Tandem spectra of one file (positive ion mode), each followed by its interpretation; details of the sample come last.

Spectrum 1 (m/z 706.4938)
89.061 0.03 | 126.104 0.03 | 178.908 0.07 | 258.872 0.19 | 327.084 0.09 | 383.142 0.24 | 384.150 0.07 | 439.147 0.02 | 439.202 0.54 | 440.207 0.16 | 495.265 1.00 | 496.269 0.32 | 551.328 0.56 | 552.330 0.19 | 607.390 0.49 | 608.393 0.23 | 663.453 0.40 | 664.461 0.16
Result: Candidate ion formulas, none certain: C46H64N3O3+ 0.20. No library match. tR 380 s.

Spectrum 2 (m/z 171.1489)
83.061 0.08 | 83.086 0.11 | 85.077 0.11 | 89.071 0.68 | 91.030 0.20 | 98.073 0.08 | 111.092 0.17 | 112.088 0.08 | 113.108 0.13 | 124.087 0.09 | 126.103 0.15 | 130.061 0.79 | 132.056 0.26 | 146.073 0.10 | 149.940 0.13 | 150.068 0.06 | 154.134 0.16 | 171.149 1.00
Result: Fragments with one fitting formula: 126.103 C6H12N3+, 113.108 C6H13N2+, 111.092 C6H11N2+, 89.071 C3H9N2O+, 85.077 C4H9N2+, 83.086 C6H11+, 83.061 C4H7N2+. No formula scored well. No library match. tR 380 s.

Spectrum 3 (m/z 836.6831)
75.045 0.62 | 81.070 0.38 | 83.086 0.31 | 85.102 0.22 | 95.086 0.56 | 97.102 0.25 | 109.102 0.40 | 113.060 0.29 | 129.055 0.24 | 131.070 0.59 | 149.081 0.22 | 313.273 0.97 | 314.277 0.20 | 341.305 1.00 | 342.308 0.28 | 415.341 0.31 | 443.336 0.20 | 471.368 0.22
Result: Fragments with one fitting formula: 131.070 C6H11O3+, 113.060 C6H9O2+, 109.102 C8H13+, 97.102 C7H13+, 95.086 C7H11+, 85.102 C6H13+, 83.086 C6H11+, 81.070 C6H9+, 75.045 C3H7O2+. No formula scored well. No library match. tR 381 s.

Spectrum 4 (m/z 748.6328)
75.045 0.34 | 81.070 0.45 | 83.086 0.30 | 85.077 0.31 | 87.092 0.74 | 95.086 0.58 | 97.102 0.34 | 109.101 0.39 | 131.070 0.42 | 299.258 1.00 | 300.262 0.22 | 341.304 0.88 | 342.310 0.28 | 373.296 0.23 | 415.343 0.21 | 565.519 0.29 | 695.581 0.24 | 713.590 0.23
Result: Fragments with one fitting formula: 109.101 C8H13+, 97.102 C7H13+, 95.086 C7H11+, 87.092 C4H11N2+, 85.077 C4H9N2+, 83.086 C6H11+, 81.070 C6H9+, 75.045 C3H7O2+. Candidate ion formulas, none certain: C41H87N3O6P+ 0.16. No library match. tR 382 s.

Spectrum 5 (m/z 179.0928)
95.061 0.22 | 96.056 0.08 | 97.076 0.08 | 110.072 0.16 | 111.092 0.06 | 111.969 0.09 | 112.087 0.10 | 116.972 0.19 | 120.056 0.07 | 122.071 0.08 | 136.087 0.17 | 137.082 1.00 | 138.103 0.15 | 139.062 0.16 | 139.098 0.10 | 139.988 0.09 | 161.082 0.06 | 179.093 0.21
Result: Ion C8H11N4O+, likely [M+H]+ of C8H10N4O; structure open. tR 382 s.
Fragment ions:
95.061 C5H7N2+ loss of C3H4N2O
96.056 C4H6N3+ loss of C4H5NO
97.076 C5H9N2+ loss of C3H2N2O
110.072 C5H8N3+ loss of C3H3NO
111.092 C6H11N2+ loss of C2N2O
112.087 C5H10N3+ loss of C3HNO
120.056 C6H6N3+ loss of C2H5NO
122.071 C6H8N3+ loss of C2H3NO
136.087 C7H10N3+ loss of HNCO
137.082 C6H9N4+ loss of C2H2O
139.062 C5H7N4O+ loss of C3H4
161.082 C8H9N4+ loss of H2O
179.093 precursor

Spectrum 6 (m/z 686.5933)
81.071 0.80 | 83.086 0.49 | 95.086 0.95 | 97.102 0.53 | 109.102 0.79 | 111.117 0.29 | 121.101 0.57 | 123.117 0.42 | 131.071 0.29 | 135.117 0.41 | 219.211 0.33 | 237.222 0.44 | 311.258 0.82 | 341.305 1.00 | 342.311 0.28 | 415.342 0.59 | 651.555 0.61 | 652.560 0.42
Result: Ion formula C40H80NO7+; adduct and structure open. tR 382 s.
Fragment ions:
81.071 C6H9+
83.086 C6H11+
95.086 C7H11+
97.102 C7H13+
109.102 C8H13+
111.117 C8H15+
121.101 C9H13+
123.117 C9H15+
131.071 C6H11O3+
135.117 C10H15+
219.211 C16H27+
237.222 C16H29O+
415.342 C24H47O5+

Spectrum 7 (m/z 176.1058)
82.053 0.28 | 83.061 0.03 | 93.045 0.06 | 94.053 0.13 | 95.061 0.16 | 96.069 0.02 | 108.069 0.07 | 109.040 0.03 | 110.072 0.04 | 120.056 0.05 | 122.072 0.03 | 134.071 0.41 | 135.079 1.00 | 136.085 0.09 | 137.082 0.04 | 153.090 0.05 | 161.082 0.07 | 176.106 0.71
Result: Fragments with one fitting formula: 134.071 C7H8N3+, 120.056 C6H6N3+. No formula scored well. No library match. tR 383 s.

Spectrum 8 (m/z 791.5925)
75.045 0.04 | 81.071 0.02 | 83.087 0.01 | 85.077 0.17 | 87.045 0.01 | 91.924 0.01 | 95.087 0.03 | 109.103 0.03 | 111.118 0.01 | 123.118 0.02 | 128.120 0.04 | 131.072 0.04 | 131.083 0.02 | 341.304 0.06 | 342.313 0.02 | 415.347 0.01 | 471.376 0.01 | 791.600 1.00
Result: Fragments with one fitting formula: 123.118 C9H15+, 85.077 C4H9N2+. No formula scored well. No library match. tR 383 s.

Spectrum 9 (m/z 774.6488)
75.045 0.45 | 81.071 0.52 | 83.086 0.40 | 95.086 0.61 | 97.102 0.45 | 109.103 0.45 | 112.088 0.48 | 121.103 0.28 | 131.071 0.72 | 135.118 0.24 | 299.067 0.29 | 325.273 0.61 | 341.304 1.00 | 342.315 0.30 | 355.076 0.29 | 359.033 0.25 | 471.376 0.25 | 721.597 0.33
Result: Fragments with one fitting formula: 131.071 C6H11O3+, 97.102 C7H13+, 95.086 C7H11+, 83.086 C6H11+, 81.071 C6H9+, 75.045 C3H7O2+. No formula scored well. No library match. tR 384 s.

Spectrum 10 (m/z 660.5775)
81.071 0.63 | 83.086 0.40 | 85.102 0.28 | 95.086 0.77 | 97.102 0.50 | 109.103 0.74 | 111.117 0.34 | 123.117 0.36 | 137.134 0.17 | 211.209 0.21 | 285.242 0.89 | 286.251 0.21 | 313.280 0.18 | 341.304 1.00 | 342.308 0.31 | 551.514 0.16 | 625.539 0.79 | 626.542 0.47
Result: Fragments with one fitting formula: 123.117 C9H15+, 111.117 C8H15+, 97.102 C7H13+, 95.086 C7H11+, 85.102 C6H13+, 83.086 C6H11+, 81.071 C6H9+. No formula scored well. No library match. tR 385 s.

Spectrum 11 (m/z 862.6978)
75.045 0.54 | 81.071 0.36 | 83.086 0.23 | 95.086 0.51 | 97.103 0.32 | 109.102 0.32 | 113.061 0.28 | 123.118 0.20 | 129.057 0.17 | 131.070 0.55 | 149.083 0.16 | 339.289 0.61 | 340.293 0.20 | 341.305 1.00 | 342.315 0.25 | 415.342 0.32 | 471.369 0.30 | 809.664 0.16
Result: Fragments with one fitting formula: 149.083 C7H9N4+, 109.102 C8H13+, 95.086 C7H11+, 83.086 C6H11+, 75.045 C3H7O2+. No formula scored well. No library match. tR 385 s.

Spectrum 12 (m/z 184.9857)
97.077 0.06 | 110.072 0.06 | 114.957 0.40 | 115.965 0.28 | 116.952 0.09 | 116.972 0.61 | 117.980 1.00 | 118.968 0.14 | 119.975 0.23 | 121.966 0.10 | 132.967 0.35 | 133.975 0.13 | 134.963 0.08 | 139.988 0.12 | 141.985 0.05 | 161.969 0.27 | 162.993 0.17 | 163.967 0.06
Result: Reads as inorganic or metal-containing ion. tR 385 s.

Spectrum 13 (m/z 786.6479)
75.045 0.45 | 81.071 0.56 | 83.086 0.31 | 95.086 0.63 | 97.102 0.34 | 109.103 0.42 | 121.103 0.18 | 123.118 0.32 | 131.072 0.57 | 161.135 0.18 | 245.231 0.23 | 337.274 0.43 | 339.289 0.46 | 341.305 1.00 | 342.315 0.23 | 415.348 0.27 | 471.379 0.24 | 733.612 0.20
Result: Fragments with one fitting formula: 97.102 C7H13+, 95.086 C7H11+, 83.086 C6H11+, 75.045 C3H7O2+. No formula scored well. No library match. tR 385 s.

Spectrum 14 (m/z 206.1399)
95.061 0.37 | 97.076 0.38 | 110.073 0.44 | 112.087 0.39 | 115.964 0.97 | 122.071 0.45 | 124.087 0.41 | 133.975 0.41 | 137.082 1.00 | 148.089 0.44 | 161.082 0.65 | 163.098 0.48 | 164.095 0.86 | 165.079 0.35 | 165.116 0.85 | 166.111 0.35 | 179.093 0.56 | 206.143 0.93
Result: Precursor loses C2H7N to 161.082. Fragments with one fitting formula: 124.087 C6H10N3+, 122.071 C6H8N3+, 112.087 C5H10N3+, 97.076 C5H9N2+, 95.061 C5H7N2+. No formula scored well. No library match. tR 386 s.

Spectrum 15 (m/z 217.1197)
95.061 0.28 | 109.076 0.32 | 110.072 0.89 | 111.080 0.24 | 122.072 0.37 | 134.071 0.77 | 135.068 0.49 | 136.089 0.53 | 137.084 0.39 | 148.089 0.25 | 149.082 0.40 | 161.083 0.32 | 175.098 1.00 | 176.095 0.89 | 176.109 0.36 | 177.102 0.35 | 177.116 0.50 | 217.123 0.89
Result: Fragments with one fitting formula: 161.083 C8H9N4+, 134.071 C7H8N3+, 122.072 C6H8N3+, 110.072 C5H8N3+, 109.076 C6H9N2+, 95.061 C5H7N2+. No formula scored well. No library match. tR 386 s.

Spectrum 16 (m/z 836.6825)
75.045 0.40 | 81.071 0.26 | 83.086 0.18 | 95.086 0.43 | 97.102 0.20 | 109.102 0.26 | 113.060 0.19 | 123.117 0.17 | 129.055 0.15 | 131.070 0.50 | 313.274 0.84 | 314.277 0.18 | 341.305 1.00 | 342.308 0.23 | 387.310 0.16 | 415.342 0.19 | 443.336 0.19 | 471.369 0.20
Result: Fragments with one fitting formula: 129.055 C6H9O3+, 123.117 C9H15+, 113.060 C6H9O2+, 109.102 C8H13+, 97.102 C7H13+, 95.086 C7H11+, 83.086 C6H11+, 81.071 C6H9+, 75.045 C3H7O2+. No formula scored well. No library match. tR 387 s.

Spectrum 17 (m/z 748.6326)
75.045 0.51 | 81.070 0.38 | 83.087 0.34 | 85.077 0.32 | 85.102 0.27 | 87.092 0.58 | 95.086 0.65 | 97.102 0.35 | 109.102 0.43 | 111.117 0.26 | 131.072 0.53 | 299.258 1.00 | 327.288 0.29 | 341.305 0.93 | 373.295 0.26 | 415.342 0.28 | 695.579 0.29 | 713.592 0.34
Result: Fragments with one fitting formula: 111.117 C8H15+, 109.102 C8H13+, 97.102 C7H13+, 95.086 C7H11+, 87.092 C4H11N2+, 85.102 C6H13+, 85.077 C4H9N2+, 81.070 C6H9+, 75.045 C3H7O2+. Candidate ion formulas, none certain: C41H87N3O6P+ 0.29. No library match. tR 388 s.

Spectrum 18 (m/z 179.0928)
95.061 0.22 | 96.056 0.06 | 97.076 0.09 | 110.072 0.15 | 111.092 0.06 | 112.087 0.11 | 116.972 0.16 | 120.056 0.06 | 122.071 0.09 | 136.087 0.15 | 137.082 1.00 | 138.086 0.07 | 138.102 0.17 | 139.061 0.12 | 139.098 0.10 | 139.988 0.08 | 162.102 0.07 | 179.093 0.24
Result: Ion C8H11N4O+, likely [M+H]+ of C8H10N4O; structure open. tR 388 s.
Fragment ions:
95.061 C5H7N2+ loss of C3H4N2O
96.056 C4H6N3+ loss of C4H5NO
97.076 C5H9N2+ loss of C3H2N2O
110.072 C5H8N3+ loss of C3H3NO
111.092 C6H11N2+ loss of C2N2O
112.087 C5H10N3+ loss of C3HNO
120.056 C6H6N3+ loss of C2H5NO
122.071 C6H8N3+ loss of C2H3NO
136.087 C7H10N3+ loss of HNCO
137.082 C6H9N4+ loss of C2H2O
139.061 C5H7N4O+ loss of C3H4
179.093 precursor

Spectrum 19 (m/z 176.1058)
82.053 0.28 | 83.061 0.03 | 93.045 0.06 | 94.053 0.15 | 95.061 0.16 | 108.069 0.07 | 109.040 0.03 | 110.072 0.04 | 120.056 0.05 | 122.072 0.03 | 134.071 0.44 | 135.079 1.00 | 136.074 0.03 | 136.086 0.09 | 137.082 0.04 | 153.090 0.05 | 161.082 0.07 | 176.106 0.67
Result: Fragments with one fitting formula: 134.071 C7H8N3+, 120.056 C6H6N3+. No formula scored well. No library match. tR 389 s.

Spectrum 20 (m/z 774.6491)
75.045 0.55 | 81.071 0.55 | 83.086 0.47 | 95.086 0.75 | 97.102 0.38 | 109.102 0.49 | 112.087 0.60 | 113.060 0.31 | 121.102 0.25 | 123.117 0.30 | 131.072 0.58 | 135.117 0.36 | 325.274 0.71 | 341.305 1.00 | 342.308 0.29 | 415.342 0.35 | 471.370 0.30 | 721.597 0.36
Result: Fragments with one fitting formula: 135.117 C10H15+, 123.117 C9H15+, 121.102 C9H13+, 113.060 C6H9O2+, 112.087 C5H10N3+, 109.102 C8H13+, 97.102 C7H13+, 95.086 C7H11+, 83.086 C6H11+, 81.071 C6H9+, 75.045 C3H7O2+. No formula scored well. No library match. tR 390 s.

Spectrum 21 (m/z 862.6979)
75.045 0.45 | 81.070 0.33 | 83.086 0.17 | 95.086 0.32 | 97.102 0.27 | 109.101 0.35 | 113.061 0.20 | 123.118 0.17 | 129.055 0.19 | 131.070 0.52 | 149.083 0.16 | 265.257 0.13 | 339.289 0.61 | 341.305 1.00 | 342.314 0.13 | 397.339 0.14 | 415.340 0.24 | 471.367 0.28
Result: Fragments with one fitting formula: 149.083 C7H9N4+, 109.101 C8H13+, 97.102 C7H13+, 95.086 C7H11+, 83.086 C6H11+, 81.070 C6H9+, 75.045 C3H7O2+. No formula scored well. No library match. tR 391 s.

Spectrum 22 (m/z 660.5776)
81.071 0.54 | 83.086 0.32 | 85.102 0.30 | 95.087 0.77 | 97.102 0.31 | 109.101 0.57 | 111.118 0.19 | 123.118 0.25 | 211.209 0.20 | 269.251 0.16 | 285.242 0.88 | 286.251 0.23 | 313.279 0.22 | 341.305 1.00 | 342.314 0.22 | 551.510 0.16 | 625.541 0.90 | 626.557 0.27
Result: Ion formula C38H78NO7+; adduct and structure open. tR 391 s.

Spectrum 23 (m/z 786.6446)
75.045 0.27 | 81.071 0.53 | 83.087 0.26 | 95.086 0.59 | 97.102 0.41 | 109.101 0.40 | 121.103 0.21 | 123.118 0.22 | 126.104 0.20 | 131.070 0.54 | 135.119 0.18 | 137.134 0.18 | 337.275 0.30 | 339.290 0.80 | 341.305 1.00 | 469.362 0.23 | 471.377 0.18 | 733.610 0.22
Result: Fragments with one fitting formula: 131.070 C6H11O3+, 109.101 C8H13+, 97.102 C7H13+, 95.086 C7H11+, 81.071 C6H9+. No formula scored well. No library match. tR 391 s.

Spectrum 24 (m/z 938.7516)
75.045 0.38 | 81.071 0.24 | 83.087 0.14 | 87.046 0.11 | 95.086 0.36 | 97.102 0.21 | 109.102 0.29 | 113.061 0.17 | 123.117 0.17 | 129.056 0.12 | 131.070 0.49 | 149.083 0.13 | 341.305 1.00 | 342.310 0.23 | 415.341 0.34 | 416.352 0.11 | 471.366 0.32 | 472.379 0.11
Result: Fragments with one fitting formula: 149.083 C7H9N4+, 123.117 C9H15+, 109.102 C8H13+, 97.102 C7H13+, 95.086 C7H11+, 81.071 C6H9+, 75.045 C3H7O2+. No formula scored well. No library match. tR 392 s.

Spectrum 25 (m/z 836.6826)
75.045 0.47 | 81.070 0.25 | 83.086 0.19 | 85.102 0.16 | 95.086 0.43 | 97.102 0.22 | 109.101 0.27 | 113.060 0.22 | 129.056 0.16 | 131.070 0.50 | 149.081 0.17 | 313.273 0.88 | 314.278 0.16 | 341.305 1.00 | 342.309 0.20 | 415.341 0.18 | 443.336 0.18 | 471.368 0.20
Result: Fragments with one fitting formula: 113.060 C6H9O2+, 109.101 C8H13+, 97.102 C7H13+, 95.086 C7H11+, 85.102 C6H13+, 83.086 C6H11+, 81.070 C6H9+, 75.045 C3H7O2+. No formula scored well. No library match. tR 393 s.

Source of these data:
Species: Homo sapiens
Mass spectrometer: Q Exactive
Preparation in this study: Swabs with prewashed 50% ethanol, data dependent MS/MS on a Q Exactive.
Extract: 50% ethanol swab
Material: skin or object surface swab
Dataset: MS Group 4 Person 4.1 through 4.4
Repository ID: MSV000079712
